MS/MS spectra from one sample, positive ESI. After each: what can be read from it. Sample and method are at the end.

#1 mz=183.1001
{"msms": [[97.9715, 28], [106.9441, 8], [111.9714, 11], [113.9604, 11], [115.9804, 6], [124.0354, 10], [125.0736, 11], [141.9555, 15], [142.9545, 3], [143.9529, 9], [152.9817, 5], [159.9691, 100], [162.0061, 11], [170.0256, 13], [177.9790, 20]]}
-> Reads as inorganic or metal-containing ion. Estimated probability 0.80. Eluted at 51 s.

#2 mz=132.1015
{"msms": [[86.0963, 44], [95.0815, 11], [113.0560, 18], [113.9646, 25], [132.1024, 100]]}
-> Likely formula C6H13NO2 ([M+H]+, ion C6H14NO2+). Eluted at 85 s.

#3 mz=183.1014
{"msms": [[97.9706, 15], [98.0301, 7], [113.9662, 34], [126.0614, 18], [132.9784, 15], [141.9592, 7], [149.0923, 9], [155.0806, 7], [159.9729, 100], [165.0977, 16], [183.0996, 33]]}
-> Tentative composition C10H15O3+. Some main peaks are unassigned, so the spectrum may be mixed. Eluted at 94 s.

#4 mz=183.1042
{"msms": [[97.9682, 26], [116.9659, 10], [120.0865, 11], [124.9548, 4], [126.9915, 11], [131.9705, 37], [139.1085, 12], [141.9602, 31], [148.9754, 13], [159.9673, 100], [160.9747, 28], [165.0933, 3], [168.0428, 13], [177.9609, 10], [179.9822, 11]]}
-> Reads as inorganic or metal-containing ion. A better scan would help confirm this. Estimated probability 0.65. Eluted at 112 s.

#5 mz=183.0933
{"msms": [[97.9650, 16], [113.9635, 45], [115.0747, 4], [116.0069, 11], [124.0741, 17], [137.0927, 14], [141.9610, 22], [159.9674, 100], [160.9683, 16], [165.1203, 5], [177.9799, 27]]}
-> Reads as inorganic or metal-containing ion. A better scan would help confirm this. Estimated probability 0.75. Eluted at 113 s.

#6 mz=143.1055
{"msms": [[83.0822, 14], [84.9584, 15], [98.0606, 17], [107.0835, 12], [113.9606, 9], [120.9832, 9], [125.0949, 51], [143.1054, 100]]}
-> Composition C8H15O2+; not identified further. A better scan would help confirm this. Eluted at 123 s.

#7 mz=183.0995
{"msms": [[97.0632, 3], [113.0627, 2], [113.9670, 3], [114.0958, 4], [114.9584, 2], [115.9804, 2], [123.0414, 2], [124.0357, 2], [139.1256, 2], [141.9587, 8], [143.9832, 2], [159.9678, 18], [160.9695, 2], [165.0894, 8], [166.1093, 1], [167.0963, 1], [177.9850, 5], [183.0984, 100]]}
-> Reads as inorganic or metal-containing ion. A better scan would help confirm this. Estimated probability 0.77. Eluted at 124 s.

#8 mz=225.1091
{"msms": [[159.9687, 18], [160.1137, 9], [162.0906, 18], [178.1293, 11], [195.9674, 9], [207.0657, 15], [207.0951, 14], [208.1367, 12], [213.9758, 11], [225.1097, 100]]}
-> Tentative composition C10H18NaO4+. A better scan would help confirm this. Eluted at 126 s.

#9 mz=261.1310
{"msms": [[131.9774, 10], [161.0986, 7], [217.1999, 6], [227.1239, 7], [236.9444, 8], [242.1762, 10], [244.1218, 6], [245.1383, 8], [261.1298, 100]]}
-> Tentative composition C10H22NaO6+. This ion alone may not settle the call. Eluted at 127 s.

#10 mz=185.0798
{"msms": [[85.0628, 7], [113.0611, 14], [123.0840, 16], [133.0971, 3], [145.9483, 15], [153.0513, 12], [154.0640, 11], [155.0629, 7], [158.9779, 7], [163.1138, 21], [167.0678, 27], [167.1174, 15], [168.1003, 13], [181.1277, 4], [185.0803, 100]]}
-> Composition C9H13O4+; not identified further. A better scan would help confirm this. Eluted at 129 s.

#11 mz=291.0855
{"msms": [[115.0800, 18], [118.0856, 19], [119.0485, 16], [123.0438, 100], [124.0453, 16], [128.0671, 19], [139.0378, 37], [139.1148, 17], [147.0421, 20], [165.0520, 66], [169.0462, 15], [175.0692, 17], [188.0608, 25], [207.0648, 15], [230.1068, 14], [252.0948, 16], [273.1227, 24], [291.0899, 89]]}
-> Fragments with one fitting formula: 118.0856 C5H12NO2+. Eluted at 130 s.

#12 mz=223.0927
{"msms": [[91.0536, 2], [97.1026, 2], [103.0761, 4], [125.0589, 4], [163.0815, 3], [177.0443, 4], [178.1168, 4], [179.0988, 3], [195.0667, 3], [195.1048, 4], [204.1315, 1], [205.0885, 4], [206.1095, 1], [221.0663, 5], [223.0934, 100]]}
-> Tentative composition C10H16NaO4+. A better scan would help confirm this. Eluted at 131 s.

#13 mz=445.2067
{"msms": [[159.0773, 6], [175.0746, 6, "C11H11O2+"], [187.1198, 5], [193.0970, 3], [201.1265, 4, "C14H17O+"], [215.1270, 4, "C11H19O4+"], [247.1339, 29, "C15H19O3+"], [248.1356, 5], [265.1434, 100, "C15H21O4+"], [266.1454, 15], [267.1471, 5]]}
-> Tentative composition C21H33O10+. A better scan would help confirm this. Estimated probability 0.89. Eluted at 132 s.

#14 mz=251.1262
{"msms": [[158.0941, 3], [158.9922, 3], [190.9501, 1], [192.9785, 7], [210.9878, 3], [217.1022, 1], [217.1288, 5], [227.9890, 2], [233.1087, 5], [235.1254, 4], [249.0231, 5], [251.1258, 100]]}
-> Tentative composition C12H20NaO4+. A better scan would help confirm this. Eluted at 132 s.

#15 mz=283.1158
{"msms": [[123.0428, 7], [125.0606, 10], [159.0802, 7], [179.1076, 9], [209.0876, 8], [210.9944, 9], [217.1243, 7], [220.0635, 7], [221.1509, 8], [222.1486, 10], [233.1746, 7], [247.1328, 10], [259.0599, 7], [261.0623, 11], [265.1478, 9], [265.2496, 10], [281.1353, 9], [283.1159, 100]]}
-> Tentative composition C12H20NaO6+. A better scan would help confirm this. Eluted at 132 s.

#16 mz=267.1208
{"msms": [[187.0752, 9, "C12H11O2+"], [204.0813, 4], [231.1049, 3], [237.1144, 5], [249.1125, 100, "C14H17O4+"], [250.1148, 24], [267.1219, 31, "precursor"]]}
-> Tentative composition C14H19O5+. This ion alone may not settle the call. Estimated probability 0.58. Eluted at 133 s.

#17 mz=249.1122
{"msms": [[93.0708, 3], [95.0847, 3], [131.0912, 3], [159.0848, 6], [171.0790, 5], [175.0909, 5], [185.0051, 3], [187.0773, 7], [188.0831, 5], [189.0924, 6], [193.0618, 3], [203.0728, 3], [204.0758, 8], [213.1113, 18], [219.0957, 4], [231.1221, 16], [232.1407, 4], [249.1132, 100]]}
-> Tentative composition C14H17O4+. Eluted at 133 s.

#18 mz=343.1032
{"msms": [[109.0312, 9], [137.0586, 12, "C8H9O2+"], [145.0492, 7, "C6H9O4+"], [181.0493, 100, "C9H9O4+"], [182.0512, 14], [193.0488, 10, "C10H9O4+"], [199.0573, 12], [200.0573, 7], [211.0780, 9], [271.1133, 7], [279.1027, 8], [295.1320, 7], [297.1138, 12], [298.1207, 9], [309.1099, 11], [325.0974, 16], [327.1535, 10], [343.1037, 30, "precursor"]]}
-> Tentative composition C15H19O9+. Estimated probability 0.60. Eluted at 135 s.

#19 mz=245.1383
{"msms": [[93.0698, 1, "C7H9+"], [97.1015, 1, "C7H13+"], [125.0968, 3, "C8H13O+"], [143.1096, 1], [149.1260, 1], [151.0407, 1], [171.1003, 4, "C9H15O3+"], [173.1217, 1], [189.1119, 17, "C9H17O4+"], [198.1189, 1], [205.0479, 1], [209.1532, 1], [210.1245, 1], [227.1267, 18, "C12H19O4+"], [228.1290, 2], [230.1093, 1], [237.0876, 1], [245.1385, 100, "precursor"]]}
-> Composition C12H21O5+; not identified further. Estimated probability 0.96. Eluted at 137 s.

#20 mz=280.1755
{"msms": [[98.1067, 4], [125.0970, 9, "C8H13O+"], [135.0819, 5], [135.0953, 4], [147.0772, 4], [157.0895, 4], [171.1036, 8], [187.0689, 4], [189.1107, 21, "C9H17O4+"], [227.1276, 53, "C12H19O4+"], [228.1285, 11], [245.1370, 100, "C12H21O5+"], [246.1426, 9], [262.1779, 4], [263.0883, 5], [263.1197, 6], [263.1512, 8], [265.1592, 4]]}
-> Tentative composition C12H26NO6+. This ion alone may not settle the call. Estimated probability 0.66. Eluted at 137 s.

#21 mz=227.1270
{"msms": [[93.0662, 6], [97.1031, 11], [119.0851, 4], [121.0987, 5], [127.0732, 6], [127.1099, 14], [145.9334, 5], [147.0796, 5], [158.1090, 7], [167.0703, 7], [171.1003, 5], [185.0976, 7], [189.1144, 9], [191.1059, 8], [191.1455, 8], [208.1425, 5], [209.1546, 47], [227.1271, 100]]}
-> Tentative composition C12H19O4+. This ion alone may not settle the call. Eluted at 137 s.

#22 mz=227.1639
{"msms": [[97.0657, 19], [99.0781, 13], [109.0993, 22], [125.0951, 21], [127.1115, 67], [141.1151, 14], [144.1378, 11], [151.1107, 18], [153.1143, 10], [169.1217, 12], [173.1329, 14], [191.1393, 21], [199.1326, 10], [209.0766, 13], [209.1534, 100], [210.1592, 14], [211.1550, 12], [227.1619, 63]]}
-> Precursor loses H2O to 209.1534, 3 H2O to 173.1329. Fragments with one fitting formula: 97.0657 C6H9O+. Eluted at 138 s.

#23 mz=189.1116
{"msms": [[83.0881, 3], [97.1012, 9, "C7H13+"], [99.0836, 1], [103.0542, 1, "C8H7+"], [125.0966, 15, "C8H13O+"], [133.0090, 1], [143.1051, 3], [149.0470, 4], [153.0910, 2, "C9H13O2+"], [154.0997, 1], [165.1133, 1], [166.0945, 1], [167.0543, 21], [169.0306, 2], [171.1013, 16, "C9H15O3+"], [172.1029, 4], [183.1273, 1], [189.1118, 100, "precursor"]]}
-> Likely formula C9H16O4 ([M+H]+, ion C9H17O4+). Estimated probability 0.89. Eluted at 139 s.
Possible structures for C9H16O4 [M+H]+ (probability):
0.16 Azelaic acid, O=C(O)CCCCCCCC(=O)O
0.84 something else

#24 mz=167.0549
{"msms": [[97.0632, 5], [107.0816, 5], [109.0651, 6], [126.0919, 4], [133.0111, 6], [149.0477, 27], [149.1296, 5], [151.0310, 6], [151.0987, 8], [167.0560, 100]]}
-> Tentative composition C5H11O6+. Eluted at 139 s.

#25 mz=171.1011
{"msms": [[83.0897, 7], [91.0597, 7], [93.0682, 14], [97.1025, 50], [98.1061, 6], [101.0965, 5, "C6H13O+"], [107.0848, 12, "C8H11+"], [125.0568, 6], [125.0961, 100, "C8H13O+"], [126.1074, 9], [135.0853, 10], [139.0360, 6], [140.1036, 5], [143.1066, 13, "C8H15O2+"], [169.0840, 6], [171.0973, 20]]}
-> Composition C9H15O3+; not identified further. A better scan would help confirm this. Estimated probability 0.91. Eluted at 140 s.

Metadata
MS platform: maXis
Run type: blank
Study: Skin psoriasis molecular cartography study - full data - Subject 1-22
Tags: Skin, Psoriasis
